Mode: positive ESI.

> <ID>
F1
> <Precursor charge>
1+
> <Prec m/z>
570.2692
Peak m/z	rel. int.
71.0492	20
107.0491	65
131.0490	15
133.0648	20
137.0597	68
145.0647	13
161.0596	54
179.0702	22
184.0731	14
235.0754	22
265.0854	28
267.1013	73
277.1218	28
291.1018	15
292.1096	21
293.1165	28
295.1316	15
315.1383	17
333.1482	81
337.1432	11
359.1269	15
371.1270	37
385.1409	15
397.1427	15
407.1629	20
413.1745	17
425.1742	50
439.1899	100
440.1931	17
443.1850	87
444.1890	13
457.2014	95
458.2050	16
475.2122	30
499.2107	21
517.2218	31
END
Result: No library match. Ranked ion formulas (unconfirmed): C31H40NO9+, score 0.85. If C31H40NO9+: fragments: 517.2218 C31H33O7+, 499.2107 C31H31O6+, 475.2122 C29H31O6+, 457.2014 C29H29O5+, 443.1850 C28H27O5+, 439.1899 C29H27O4+, 425.1742 C28H25O4+, 407.1629 C28H23O3+, 337.1432 C21H21O4+, 333.1482 C22H21O3+, 315.1383 C22H19O2+, 295.1316 C19H19O3+, 293.1165 C19H17O3+, 291.1018 C19H15O3+, 277.1218 C19H17O2+, 267.1013 C17H15O3+, 265.0854 C17H13O3+, 235.0754 C16H11O2+, 179.0702 C10H11O3+, 161.0596 C10H9O2+, 145.0647 C10H9O+, 137.0597 C8H9O2+, 133.0648 C9H9O+, 131.0490 C9H7O+, 107.0491 C7H7O+, 71.0492 C4H7O+. Observed at 4.4 min.

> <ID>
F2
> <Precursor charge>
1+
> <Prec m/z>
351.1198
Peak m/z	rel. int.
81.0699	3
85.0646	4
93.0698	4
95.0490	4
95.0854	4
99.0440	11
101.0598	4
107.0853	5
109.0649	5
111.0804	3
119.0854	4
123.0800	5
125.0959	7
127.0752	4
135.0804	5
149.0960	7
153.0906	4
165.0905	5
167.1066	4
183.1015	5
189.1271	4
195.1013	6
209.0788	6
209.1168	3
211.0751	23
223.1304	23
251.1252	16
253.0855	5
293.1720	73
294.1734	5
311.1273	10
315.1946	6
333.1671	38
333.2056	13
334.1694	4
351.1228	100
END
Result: Composition C19H20NaO5+; not identified further. This ion alone may not settle the call. Observed at 3.6 min.

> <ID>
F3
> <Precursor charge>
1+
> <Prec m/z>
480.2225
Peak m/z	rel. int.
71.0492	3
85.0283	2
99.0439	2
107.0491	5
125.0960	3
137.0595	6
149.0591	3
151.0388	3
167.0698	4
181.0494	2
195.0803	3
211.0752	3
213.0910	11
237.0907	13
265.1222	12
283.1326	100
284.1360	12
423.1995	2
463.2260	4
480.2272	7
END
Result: Likely formula C24H30O9 ([M+NH4]+, ion C24H34NO9+). Observed at 3.6 min.
Peak formulas, by exact mass: 480.2272 C24H34NO9+ precursor; 283.1326 C18H19O3+ (loss of C6H15NO6); 237.0907 C16H13O2+; 213.0910 C14H13O2+; 167.0698 C9H11O3+; 137.0595 C8H9O2+; 107.0491 C7H7O+

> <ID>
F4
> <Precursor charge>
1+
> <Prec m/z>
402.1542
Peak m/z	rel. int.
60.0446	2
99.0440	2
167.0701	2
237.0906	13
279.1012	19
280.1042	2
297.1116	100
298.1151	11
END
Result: Best ion formula, uncertain: C21H24NO7+. Observed at 3.7 min.
Peak formulas, by exact mass: 297.1116 C18H17O4+ (loss of C3H7NO3); 279.1012 C18H15O3+ (loss of C3H9NO4); 237.0906 C16H13O2+ (loss of C5H11NO5)

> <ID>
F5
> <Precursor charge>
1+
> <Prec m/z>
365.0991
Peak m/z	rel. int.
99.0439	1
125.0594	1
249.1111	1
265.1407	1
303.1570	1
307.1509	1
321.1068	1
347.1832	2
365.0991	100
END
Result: Composition C19H18NaO6+; not identified further. This ion alone may not settle the call. Observed at 3.7 min.

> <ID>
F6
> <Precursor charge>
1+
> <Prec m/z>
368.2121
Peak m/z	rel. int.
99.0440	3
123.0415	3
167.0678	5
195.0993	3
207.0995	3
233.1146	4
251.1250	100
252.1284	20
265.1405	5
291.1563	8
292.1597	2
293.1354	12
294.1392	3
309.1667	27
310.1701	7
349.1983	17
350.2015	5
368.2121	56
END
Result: Likely formula C18H32O6 ([M+Na]+, ion C18H32NaO6+). What was isolated is the M+1 isotope of that ion. Observed at 3.7 min.

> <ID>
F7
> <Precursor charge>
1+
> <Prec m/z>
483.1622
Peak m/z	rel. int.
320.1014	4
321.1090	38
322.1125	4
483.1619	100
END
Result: Likely formula C24H28O9 ([M+Na]+, ion C24H28NaO9+). Observed at 3.9 min.
Peak formulas, by exact mass: 483.1619 C24H28NaO9+ precursor; 321.1090 C18H18NaO4+ (loss of C6H10O5); 320.1014 C18H17NaO4+•

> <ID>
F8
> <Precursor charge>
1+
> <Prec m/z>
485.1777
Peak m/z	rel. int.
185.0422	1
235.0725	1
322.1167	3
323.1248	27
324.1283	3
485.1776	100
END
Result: Likely formula C24H30O9 ([M+Na]+, ion C24H30NaO9+). Observed at 3.6 min.
Chance of each structure for C24H30O9 [M+Na]+: EiM07-18902, CC1(C)CCc2cc3c4c(c(=O)oc3c(OC3OC(CO)C(O)C(O)C3O)c2O1)CCCC4 0.13; magnolignan A-2-O-glucopyranoside, C=CCc1ccc(OC2OC(CO)C(O)C(O)C2O)c(-c2cc(CC(O)CO)ccc2O)c1 0.11; C=CCc1cc(-c2cc(CC(O)CO)ccc2O)ccc1OC1OC(CO)C(O)C(O)C1O 0.04; something else 0.72
Peak formulas, by exact mass: 485.1776 C24H30NaO9+ precursor; 323.1248 C18H20NaO4+ (loss of C6H10O5); 235.0725 C14H12NaO2+

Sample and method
Source given for the study: built environment
MS platform: Q Exactive
Study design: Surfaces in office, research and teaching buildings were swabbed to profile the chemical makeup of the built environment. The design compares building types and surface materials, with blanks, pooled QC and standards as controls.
Extract: 50% ethanol
Method: C18 positive ESI Q Exactive Plus
Dataset: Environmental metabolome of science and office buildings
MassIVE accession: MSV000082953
